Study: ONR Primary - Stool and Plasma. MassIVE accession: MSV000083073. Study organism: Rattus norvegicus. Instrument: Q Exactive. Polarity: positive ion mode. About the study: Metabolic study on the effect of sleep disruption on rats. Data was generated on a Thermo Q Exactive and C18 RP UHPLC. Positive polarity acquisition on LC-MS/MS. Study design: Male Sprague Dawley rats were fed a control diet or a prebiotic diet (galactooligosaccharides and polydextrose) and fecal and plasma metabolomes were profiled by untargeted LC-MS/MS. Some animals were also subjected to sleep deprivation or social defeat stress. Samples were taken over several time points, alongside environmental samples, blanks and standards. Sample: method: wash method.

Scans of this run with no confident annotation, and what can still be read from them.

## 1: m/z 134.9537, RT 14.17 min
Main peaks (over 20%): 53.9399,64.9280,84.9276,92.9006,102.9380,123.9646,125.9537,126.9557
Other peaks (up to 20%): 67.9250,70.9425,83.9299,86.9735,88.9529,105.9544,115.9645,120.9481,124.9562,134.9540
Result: Likely inorganic or metal-containing ion. (p = 0.80)

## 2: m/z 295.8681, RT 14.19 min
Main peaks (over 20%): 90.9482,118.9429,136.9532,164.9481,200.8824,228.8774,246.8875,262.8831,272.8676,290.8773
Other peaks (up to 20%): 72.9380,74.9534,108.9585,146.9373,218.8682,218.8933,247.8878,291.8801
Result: Likely inorganic or metal-containing ion. (p = 0.80)

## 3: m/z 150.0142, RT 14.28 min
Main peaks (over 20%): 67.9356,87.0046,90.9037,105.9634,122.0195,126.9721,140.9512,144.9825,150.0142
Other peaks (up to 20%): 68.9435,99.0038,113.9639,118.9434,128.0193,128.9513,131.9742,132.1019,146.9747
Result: Likely inorganic or metal-containing ion. (p = 0.80)

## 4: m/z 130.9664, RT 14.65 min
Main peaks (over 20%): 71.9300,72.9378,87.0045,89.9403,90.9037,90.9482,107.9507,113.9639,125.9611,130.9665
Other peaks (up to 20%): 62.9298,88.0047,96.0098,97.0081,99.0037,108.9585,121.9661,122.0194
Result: Likely inorganic or metal-containing ion. (p = 0.80)

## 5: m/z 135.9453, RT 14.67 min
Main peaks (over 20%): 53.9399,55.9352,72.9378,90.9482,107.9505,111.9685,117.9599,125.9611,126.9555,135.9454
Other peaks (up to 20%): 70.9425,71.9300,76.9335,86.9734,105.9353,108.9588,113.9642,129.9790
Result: Likely inorganic or metal-containing ion. (p = 0.80)

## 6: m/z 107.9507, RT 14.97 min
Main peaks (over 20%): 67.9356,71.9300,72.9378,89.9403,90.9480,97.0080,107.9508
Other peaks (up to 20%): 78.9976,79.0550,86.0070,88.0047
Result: Likely inorganic or metal-containing ion. (p = 0.80)

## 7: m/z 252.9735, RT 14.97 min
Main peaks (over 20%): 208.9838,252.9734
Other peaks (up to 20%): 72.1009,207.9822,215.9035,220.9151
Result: Likely inorganic or metal-containing ion. (p = 0.65)

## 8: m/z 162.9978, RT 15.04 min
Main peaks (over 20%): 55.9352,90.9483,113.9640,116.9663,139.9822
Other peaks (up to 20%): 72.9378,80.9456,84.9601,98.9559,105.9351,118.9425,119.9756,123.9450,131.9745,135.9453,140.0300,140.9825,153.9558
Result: Likely inorganic or metal-containing ion. (p = 0.80)

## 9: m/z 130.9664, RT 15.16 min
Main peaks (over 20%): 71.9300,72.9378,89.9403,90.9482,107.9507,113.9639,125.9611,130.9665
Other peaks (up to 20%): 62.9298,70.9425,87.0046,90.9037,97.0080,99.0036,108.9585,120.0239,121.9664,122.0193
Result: Likely inorganic or metal-containing ion. (p = 0.80)

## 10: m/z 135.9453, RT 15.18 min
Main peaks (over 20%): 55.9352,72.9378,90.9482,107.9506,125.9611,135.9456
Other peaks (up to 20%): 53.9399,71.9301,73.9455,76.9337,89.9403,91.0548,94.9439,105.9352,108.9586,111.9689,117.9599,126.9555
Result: Likely inorganic or metal-containing ion. (p = 0.80)

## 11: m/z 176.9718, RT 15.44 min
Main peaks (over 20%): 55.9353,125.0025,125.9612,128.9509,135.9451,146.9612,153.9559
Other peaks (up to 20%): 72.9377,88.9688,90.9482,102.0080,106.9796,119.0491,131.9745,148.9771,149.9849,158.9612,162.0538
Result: Likely inorganic or metal-containing ion. (p = 0.80)

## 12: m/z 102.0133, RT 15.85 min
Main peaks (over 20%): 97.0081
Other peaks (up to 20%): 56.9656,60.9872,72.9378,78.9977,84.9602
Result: Likely inorganic or metal-containing ion. (p = 0.80)
